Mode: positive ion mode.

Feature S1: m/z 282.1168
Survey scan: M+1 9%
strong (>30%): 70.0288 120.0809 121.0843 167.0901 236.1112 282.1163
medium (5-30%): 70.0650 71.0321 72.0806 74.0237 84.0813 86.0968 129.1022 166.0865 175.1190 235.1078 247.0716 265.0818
The ion is C13H17N2O5+. Likely class: Carboxylic acids and derivatives. The selected precursor is its M+1 isotope peak. Eluted at 322 s. Collision energy 30.

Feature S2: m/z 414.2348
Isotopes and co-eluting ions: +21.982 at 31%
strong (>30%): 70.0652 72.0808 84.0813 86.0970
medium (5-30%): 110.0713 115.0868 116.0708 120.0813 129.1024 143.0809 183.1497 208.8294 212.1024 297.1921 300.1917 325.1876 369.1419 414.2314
Ion formula probably C18H32N5O6+. The call may need more than this one scan. Eluted at 333 s. Collision energy 30.
Assigned peaks: 414.2314 C18H32N5O6+ (precursor); 325.1876 C15H25N4O4+ (loss of C3H7NO2); 300.1917 C14H26N3O4+; 297.1921 C14H25N4O3+; 212.1024 C9H14N3O3+; 183.1497 C10H19N2O+; 143.0809 C6H11N2O2+; 129.1024 C6H13N2O+; 120.0813 C8H10N+; 116.0708 C5H10NO2+; 115.0868 C5H11N2O+; 110.0713 C5H8N3+; 86.0970 C5H12N+; 84.0813 C5H10N+; 72.0808 C4H10N+; 70.0652 C4H8N+

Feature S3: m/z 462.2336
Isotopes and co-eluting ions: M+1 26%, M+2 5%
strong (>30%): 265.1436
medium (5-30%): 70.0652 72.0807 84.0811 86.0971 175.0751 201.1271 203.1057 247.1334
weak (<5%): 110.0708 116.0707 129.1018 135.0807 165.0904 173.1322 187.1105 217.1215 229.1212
[M+NH4]+ of C21H32O10; a weak lead is dihydrophaseic acid 4-O-glucoside, CC(C=CC1(O)C2(C)COC1(C)CC(OC1OC(CO)C(O)C(O)C1O)C2)=CC(=O)O or something close to it. Likely class: Prenol lipids. Eluted at 320 s. Collision energy 30.
Candidates for C21H32O10 [M+NH4]+, with the chance of each: dihydrophaseic acid 4-O-glucoside, CC(C=CC1(O)C2(C)COC1(C)CC(OC1OC(CO)C(O)C(O)C1O)C2)=CC(=O)O, p=59%; CC1C2(OC3OC(CO)C(O)C(O)C3O)CC34CC(=O)OC3(CC(O)C4C)C1(C)CO2, p=7%; CC(C=CC1(O)C2(C)COC1(C)CC(O)C2)=CC(=O)OC1OC(CO)C(O)C(O)C1O, p=6%; something else, p=28%
Assigned peaks: 265.1436 C15H21O4+; 247.1334 C15H19O3+; 201.1271 C14H17O+; 175.0751 C11H11O2+

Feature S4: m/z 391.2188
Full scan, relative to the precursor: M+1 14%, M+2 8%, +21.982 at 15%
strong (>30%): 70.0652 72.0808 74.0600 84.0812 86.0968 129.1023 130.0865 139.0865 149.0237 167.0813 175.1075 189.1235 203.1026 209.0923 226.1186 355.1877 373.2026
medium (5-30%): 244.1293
Candidate ion formulas, none certain: C16H31N4O7+ 0.56. If right, neutral C16H30N4O7, [M+H]+. If C16H31N4O7+: fragment formulas: 244.1293 C10H18N3O4+, 226.1186 C10H16N3O3+, 209.0923 C10H13N2O3+, 203.1026 C8H15N2O4+, 189.1235 C8H17N2O3+, 175.1075 C7H15N2O3+, 167.0813 C8H11N2O2+, 149.0237 C8H5O3+, 139.0865 C7H11N2O+, 130.0865 C6H12NO2+, 129.1023 C6H13N2O+, 86.0968 C5H12N+, 84.0812 C5H10N+, 74.0600 C3H8NO+, 72.0808 C4H10N+, 70.0652 C4H8N+. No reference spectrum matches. Eluted at 307 s. Collision energy 30.

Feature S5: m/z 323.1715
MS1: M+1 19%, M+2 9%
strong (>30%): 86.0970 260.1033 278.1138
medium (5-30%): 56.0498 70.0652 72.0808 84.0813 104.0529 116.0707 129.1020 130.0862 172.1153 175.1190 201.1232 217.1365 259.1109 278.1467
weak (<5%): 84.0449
Precursor loses C2H7N to 278.1138. Candidate ion formulas, none certain: C15H23N4O4+ 0.58. If right, neutral C15H22N4O4, [M+H]+. If C15H23N4O4+: main product ions: 278.1138 C13H16N3O4+, 260.1033 C13H14N3O3+, 201.1232 C9H17N2O3+, 175.1190 C6H15N4O2+, 130.0862 C6H12NO2+, 129.1020 C6H13N2O+, 116.0707 C5H10NO2+, 86.0970 C5H12N+, 84.0813 C5H10N+, 84.0449 C4H6NO+, 72.0808 C4H10N+, 70.0652 C4H8N+, 56.0498 C3H6N+. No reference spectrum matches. Eluted at 302 s. Collision energy 30.

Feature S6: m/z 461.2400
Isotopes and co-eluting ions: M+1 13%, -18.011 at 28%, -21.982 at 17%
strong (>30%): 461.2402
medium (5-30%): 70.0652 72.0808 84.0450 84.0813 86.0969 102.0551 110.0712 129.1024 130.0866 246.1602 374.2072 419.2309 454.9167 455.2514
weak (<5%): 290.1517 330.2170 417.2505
Precursor loses CO2 to 417.2505. Candidate ion formulas, none certain: C23H33N4O6+ 0.64. If right, neutral C23H32N4O6, [M+H]+. If C23H33N4O6+: peaks explained: 417.2505 C22H33N4O4+, 374.2072 C20H28N3O4+, 330.2170 C19H28N3O2+, 246.1602 C14H20N3O+, 130.0866 C6H12NO2+, 129.1024 C6H13N2O+, 110.0712 C5H8N3+, 102.0551 C4H8NO2+, 86.0969 C5H12N+, 84.0813 C5H10N+, 84.0450 C4H6NO+, 72.0808 C4H10N+, 70.0652 C4H8N+. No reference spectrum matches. Eluted at 332 s. Collision energy 30.

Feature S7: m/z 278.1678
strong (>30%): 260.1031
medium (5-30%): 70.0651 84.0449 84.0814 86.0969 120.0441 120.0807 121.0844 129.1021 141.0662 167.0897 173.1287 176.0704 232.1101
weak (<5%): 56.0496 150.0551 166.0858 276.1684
Small ions: 120.0807 C8H10N+, 86.0969 C5H12N+, 84.0814 C5H10N+, 70.0651 C4H8N+. Possible markers: 86.0969 (leucine or isoleucine immonium). No formula scored well. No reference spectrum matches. The spectrum may be mixed. Eluted at 302 s. Collision energy 30.

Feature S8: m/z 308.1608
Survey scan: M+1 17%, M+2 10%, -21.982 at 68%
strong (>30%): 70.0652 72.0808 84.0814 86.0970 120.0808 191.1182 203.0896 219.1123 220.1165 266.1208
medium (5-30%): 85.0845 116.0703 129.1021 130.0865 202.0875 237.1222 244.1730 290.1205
Ion formula probably C15H22N3O4+. Eluted at 298 s. Collision energy 30.
Candidates for C15H21N3O4 [M+H]+, with the chance of each: H-Ala-Phe-Ala-OH, CC(N)C(=O)NC(Cc1ccccc1)C(=O)NC(C)C(=O)O, p=38%; Phe-Ala-Ala, CC(NC(=O)C(C)NC(=O)C(N)Cc1ccccc1)C(=O)O, p=7%; something else, p=55%
Assigned peaks: 219.1123 C12H15N2O2+ (loss of C3H7NO2); 191.1182 C11H15N2O+; 130.0865 C6H12NO2+; 129.1021 C6H13N2O+; 120.0808 C8H10N+; 116.0703 C5H10NO2+; 86.0970 C5H12N+; 84.0814 C5H10N+; 72.0808 C4H10N+; 70.0652 C4H8N+

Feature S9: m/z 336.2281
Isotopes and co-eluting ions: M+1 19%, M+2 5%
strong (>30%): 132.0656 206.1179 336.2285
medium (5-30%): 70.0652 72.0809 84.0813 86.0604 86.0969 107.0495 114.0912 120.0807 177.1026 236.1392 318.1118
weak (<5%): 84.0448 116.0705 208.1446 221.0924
Likely formula C18H29N3O3 ([M+H]+, ion C18H30N3O3+). Eluted at 302 s. Collision energy 30.
Assigned peaks: 336.2285 C18H30N3O3+ (precursor); 236.1392 C12H18N3O2+; 221.0924 C11H13N2O3+; 208.1446 C11H18N3O+; 206.1179 C12H16NO2+; 177.1026 C10H13N2O+; 132.0656 C5H10NO3+; 120.0807 C8H10N+; 116.0705 C5H10NO2+; 114.0912 C6H12NO+; 107.0495 C7H7O+; 86.0969 C5H12N+; 86.0604 C4H8NO+; 84.0813 C5H10N+; 84.0448 C4H6NO+; 72.0809 C4H10N+; 70.0652 C4H8N+

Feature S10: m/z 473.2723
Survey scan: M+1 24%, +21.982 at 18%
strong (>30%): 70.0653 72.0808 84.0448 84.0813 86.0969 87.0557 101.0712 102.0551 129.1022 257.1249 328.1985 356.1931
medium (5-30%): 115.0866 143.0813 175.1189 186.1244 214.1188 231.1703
Candidate ion formulas, none certain: C20H37N6O7+ 0.61. If right, neutral C20H36N6O7, [M+H]+. If C20H37N6O7+: fragment formulas: 356.1931 C15H26N5O5+, 328.1985 C14H26N5O4+, 257.1249 C10H17N4O4+, 231.1703 C11H23N2O3+, 214.1188 C9H16N3O3+, 186.1244 C8H16N3O2+, 175.1189 C6H15N4O2+, 143.0813 C6H11N2O2+, 129.1022 C6H13N2O+, 115.0866 C5H11N2O+, 102.0551 C4H8NO2+, 101.0712 C4H9N2O+, 87.0557 C3H7N2O+, 86.0969 C5H12N+, 84.0813 C5H10N+, 84.0448 C4H6NO+, 72.0808 C4H10N+, 70.0653 C4H8N+. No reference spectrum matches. Eluted at 313 s. Collision energy 30.

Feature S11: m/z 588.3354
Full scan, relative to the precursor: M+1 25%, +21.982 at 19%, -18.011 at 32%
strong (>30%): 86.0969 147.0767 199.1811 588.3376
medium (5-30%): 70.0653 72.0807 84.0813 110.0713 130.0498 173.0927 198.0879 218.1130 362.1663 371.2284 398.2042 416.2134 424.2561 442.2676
Likely formula C25H45N7O9 ([M+H]+, ion C25H46N7O9+). Likely class: Polypeptides. Eluted at 319 s. Collision energy 30.
Assigned peaks: 588.3376 C25H46N7O9+ (precursor); 424.2561 C20H34N5O5+; 416.2134 C17H30N5O7+; 398.2042 C17H28N5O6+; 362.1663 C13H24N5O7+; 218.1130 C8H16N3O4+; 199.1811 C11H23N2O+; 198.0879 C8H12N3O3+; 173.0927 C7H13N2O3+; 147.0767 C5H11N2O3+; 130.0498 C5H8NO3+; 110.0713 C5H8N3+; 86.0969 C5H12N+; 84.0813 C5H10N+; 72.0807 C4H10N+; 70.0653 C4H8N+

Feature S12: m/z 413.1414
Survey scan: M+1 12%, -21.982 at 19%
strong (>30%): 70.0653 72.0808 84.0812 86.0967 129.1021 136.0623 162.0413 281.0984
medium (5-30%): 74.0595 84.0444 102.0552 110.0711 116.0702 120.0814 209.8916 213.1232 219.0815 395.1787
[M+H]+ of C15H20N6O8; best candidate, uncertain: N6-Threonylcarbamoyladenosine, CC(O)C(NC(=O)Nc1ncnc2c1ncn2C1OC(CO)C(O)C1O)C(=O)O. Eluted at 316 s. Collision energy 30.
Candidates for C15H20N6O8 [M+H]+, with the chance of each: N6-Threonylcarbamoyladenosine, CC(O)C(NC(=O)Nc1ncnc2c1ncn2C1OC(CO)C(O)C1O)C(=O)O, p=66%; something else, p=34%
Assigned peaks: 281.0984 C9H17N2O8+; 213.1232 C10H17N2O3+; 162.0413 C6H4N5O+; 136.0623 C5H6N5+; 129.1021 C6H13N2O+; 120.0814 C8H10N+; 116.0702 C5H10NO2+; 110.0711 C5H8N3+; 102.0552 C4H8NO2+; 86.0967 C5H12N+; 84.0812 C5H10N+; 84.0444 C4H6NO+; 74.0595 C3H8NO+; 72.0808 C4H10N+; 70.0653 C4H8N+

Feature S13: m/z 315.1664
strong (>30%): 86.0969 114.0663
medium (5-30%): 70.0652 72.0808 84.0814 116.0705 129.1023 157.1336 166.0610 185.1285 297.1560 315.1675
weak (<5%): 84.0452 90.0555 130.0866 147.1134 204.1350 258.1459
Candidate ion formulas, none certain: C13H23N4O5+ 0.94. If right, neutral C13H22N4O5, [M+H]+. If C13H23N4O5+: fragments: 297.1560 C13H21N4O4+, 185.1285 C9H17N2O2+, 166.0610 C7H8N3O2+, 157.1336 C8H17N2O+, 129.1023 C6H13N2O+, 114.0663 C4H8N3O+, 90.0555 C3H8NO2+, 86.0969 C5H12N+, 84.0814 C5H10N+, 72.0808 C4H10N+, 70.0652 C4H8N+. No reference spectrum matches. The spectrum may be mixed. Eluted at 327 s. Collision energy 30.

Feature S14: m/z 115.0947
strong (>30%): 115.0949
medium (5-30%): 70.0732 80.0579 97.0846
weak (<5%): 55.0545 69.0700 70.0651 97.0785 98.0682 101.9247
Precursor loses NH3 to 98.0682, H2O to 97.0846, H2O + NH3 to 80.0579, CH3NO to 70.0732. No formula scored well. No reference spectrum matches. Eluted at 297 s. Collision energy 30.

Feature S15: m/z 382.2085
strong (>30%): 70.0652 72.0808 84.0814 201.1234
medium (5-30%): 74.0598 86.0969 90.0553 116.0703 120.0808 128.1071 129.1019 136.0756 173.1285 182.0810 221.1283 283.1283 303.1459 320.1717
Ion formula probably C17H28N5O5+. This ion alone may not settle the call. The spectrum may be mixed. Eluted at 300 s. Collision energy 30.
Assigned peaks: 320.1717 C15H22N5O3+ (loss of C2H6O2); 303.1459 C15H19N4O3+ (loss of C2H9NO2); 283.1283 C13H19N2O5+ (loss of C4H9N3); 221.1283 C12H17N2O2+; 201.1234 C9H17N2O3+; 182.0810 C9H12NO3+; 173.1285 C8H17N2O2+; 136.0756 C8H10NO+; 129.1019 C6H13N2O+; 128.1071 C7H14NO+; 120.0808 C8H10N+; 116.0703 C5H10NO2+; 90.0553 C3H8NO2+; 86.0969 C5H12N+; 84.0814 C5H10N+; 74.0598 C3H8NO+; 72.0808 C4H10N+; 70.0652 C4H8N+

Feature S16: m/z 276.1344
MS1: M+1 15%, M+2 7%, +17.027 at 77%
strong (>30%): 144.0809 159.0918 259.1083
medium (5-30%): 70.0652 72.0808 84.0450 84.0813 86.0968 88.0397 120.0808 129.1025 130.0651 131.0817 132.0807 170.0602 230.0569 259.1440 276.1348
[M+H]+ of C14H17N3O3; a weak lead is tryptophylalanine, CC(NC(=O)C(N)Cc1c[nH]c2ccccc12)C(=O)O or something close to it. Likely class: Carboxylic acids and derivatives. Eluted at 295 s. Collision energy 30.
Candidates for C14H17N3O3 [M+H]+, with the chance of each: tryptophylalanine, CC(NC(=O)C(N)Cc1c[nH]c2ccccc12)C(=O)O, p=62%; Alanyl-tryptophan, CC(N)C(=O)NC(Cc1c[nH]c2ccccc12)C(=O)O, p=4%; something else, p=34%
Assigned peaks: 276.1348 C14H18N3O3+ (precursor); 259.1083 C14H15N2O3+ (loss of NH3); 170.0602 C11H8NO+; 159.0918 C10H11N2+; 144.0809 C10H10N+; 132.0807 C9H10N+; 131.0817 C5H11N2O2+; 130.0651 C9H8N+; 129.1025 C6H13N2O+; 120.0808 C8H10N+; 88.0397 C3H6NO2+; 86.0968 C5H12N+; 84.0813 C5H10N+; 84.0450 C4H6NO+; 72.0808 C4H10N+; 70.0652 C4H8N+

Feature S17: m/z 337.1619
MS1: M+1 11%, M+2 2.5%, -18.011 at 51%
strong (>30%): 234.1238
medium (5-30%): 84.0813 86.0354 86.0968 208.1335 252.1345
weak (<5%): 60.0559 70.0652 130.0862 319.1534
Ion formula probably C14H21N6O4+. This ion alone may not settle the call. Eluted at 321 s. Collision energy 30.
Assigned peaks: 252.1345 C12H18N3O3+ (loss of C2H3N3O); 234.1238 C12H16N3O2+; 86.0968 C5H12N+; 84.0813 C5H10N+; 70.0652 C4H8N+

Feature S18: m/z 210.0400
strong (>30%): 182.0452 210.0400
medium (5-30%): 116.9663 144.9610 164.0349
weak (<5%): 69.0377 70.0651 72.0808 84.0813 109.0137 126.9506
Ion formula probably C9H8NO5+. Eluted at 308 s. Collision energy 30.
Assigned peaks: 210.0400 C9H8NO5+ (precursor); 182.0452 C8H8NO4+ (loss of CO); 164.0349 C8H6NO3+ (loss of CH2O2)

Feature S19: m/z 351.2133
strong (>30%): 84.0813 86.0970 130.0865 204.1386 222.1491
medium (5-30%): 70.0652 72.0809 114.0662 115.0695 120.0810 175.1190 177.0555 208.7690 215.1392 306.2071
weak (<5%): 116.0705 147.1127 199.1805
Small ions: 130.0865 C6H12NO2+, 120.0810 C8H10N+, 114.0662 C4H8N3O+, 86.0970 C5H12N+, 84.0813 C5H10N+, 72.0809 C4H10N+, 70.0652 C4H8N+. Possible markers: 86.0970 (leucine or isoleucine immonium), 84.0813 (lysine or pipecolate immonium). No formula scored well. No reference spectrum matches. The spectrum may be mixed. Eluted at 330 s. Collision energy 30.

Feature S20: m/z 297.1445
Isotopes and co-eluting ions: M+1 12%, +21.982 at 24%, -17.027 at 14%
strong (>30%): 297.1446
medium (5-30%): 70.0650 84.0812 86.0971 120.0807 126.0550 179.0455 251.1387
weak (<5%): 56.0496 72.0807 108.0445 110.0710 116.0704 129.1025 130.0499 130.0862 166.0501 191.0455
Likely formula C14H20N2O5 ([M+H]+, ion C14H21N2O5+). Likely class: Carboxylic acids and derivatives. Eluted at 331 s. Collision energy 30.
Assigned peaks: 297.1446 C14H21N2O5+ (precursor); 251.1387 C13H19N2O3+ (loss of CH2O2); 179.0455 C8H7N2O3+; 166.0501 C8H8NO3+; 130.0862 C6H12NO2+; 130.0499 C5H8NO3+; 129.1025 C6H13N2O+; 126.0550 C6H8NO2+; 120.0807 C8H10N+; 116.0704 C5H10NO2+; 108.0445 C6H6NO+; 86.0971 C5H12N+; 84.0812 C5H10N+; 72.0807 C4H10N+; 70.0650 C4H8N+; 56.0496 C3H6N+

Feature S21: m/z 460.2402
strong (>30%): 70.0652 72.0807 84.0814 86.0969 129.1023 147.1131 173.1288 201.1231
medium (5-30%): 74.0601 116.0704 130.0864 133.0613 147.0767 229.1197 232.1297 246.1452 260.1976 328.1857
Likely formula C19H33N5O8 ([M+H]+, ion C19H34N5O8+). The spectrum may be mixed. Eluted at 316 s. Collision energy 30.
Assigned peaks: 260.1976 C12H26N3O3+; 246.1452 C10H20N3O4+; 232.1297 C9H18N3O4+; 201.1231 C9H17N2O3+; 173.1288 C8H17N2O2+; 147.1131 C6H15N2O2+; 147.0767 C5H11N2O3+; 133.0613 C4H9N2O3+; 130.0864 C6H12NO2+; 129.1023 C6H13N2O+; 116.0704 C5H10NO2+; 86.0969 C5H12N+; 84.0814 C5H10N+; 74.0601 C3H8NO+; 72.0807 C4H10N+; 70.0652 C4H8N+

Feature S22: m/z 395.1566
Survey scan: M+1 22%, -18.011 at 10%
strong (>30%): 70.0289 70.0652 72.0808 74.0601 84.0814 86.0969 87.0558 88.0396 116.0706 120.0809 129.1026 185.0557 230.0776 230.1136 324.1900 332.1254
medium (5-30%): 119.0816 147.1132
Small ions: 147.1132 C6H15N2O2+, 129.1026 C6H13N2O+, 120.0809 C8H10N+, 119.0816 C4H11N2O2+, 116.0706 C5H10NO2+, 88.0396 C3H6NO2+, 87.0558 C3H7N2O+, 86.0969 C5H12N+, 84.0814 C5H10N+, 74.0601 C3H8NO+, 72.0808 C4H10N+, 70.0652 C4H8N+, 70.0289 C3H4NO+. Possible markers: 120.0809 (phenylalanine immonium), 84.0814 (lysine or pipecolate immonium), 70.0652 (proline immonium). No formula scored well. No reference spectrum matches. Eluted at 328 s. Collision energy 30.

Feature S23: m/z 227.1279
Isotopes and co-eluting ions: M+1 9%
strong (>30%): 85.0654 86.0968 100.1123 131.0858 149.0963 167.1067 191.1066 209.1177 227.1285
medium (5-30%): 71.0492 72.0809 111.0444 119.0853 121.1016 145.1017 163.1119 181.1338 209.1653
Precursor loses H2O to 209.1177, 2 H2O to 191.1066, C2H4O2 to 167.1067, CH2O2 + H2O to 163.1119. Small ions: 163.1119 C11H15O+, 149.0963 C10H13O+, 121.1016 C9H13+, 119.0853 C9H11+, 111.0444 C6H7O2+, 86.0968 C5H12N+, 85.0654 C5H9O+, 72.0809 C4H10N+, 71.0492 C4H7O+. Possible markers: 86.0968 (leucine or isoleucine immonium). No formula scored well. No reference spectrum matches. Eluted at 309 s. Collision energy 30.

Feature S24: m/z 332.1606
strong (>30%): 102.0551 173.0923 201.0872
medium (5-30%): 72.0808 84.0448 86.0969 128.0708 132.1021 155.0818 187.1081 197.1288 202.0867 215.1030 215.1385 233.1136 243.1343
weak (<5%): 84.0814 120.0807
Small ions: 173.0923 C7H13N2O3+, 155.0818 C7H11N2O2+, 132.1021 C6H14NO2+, 128.0708 C6H10NO2+, 102.0551 C4H8NO2+, 86.0969 C5H12N+, 84.0448 C4H6NO+, 72.0808 C4H10N+. Possible markers: 86.0969 (leucine or isoleucine immonium). No formula scored well. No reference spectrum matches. The spectrum may be mixed. Eluted at 312 s. Collision energy 30.

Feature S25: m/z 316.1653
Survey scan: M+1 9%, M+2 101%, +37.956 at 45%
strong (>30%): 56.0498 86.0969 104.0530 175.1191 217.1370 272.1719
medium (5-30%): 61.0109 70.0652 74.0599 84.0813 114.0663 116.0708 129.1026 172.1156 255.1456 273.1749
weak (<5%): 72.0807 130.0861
Small ions: 129.1026 C6H13N2O+, 116.0708 C5H10NO2+, 114.0663 C4H8N3O+, 86.0969 C5H12N+, 84.0813 C5H10N+, 74.0599 C3H8NO+, 70.0652 C4H8N+, 56.0498 C3H6N+. Possible markers: 86.0969 (leucine or isoleucine immonium), 84.0813 (lysine or pipecolate immonium), 70.0652 (proline immonium). No formula scored well. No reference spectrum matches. Eluted at 308 s. Collision energy 30.

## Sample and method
Mass spectrometer: Thermo Q Exactive Orbitrap
This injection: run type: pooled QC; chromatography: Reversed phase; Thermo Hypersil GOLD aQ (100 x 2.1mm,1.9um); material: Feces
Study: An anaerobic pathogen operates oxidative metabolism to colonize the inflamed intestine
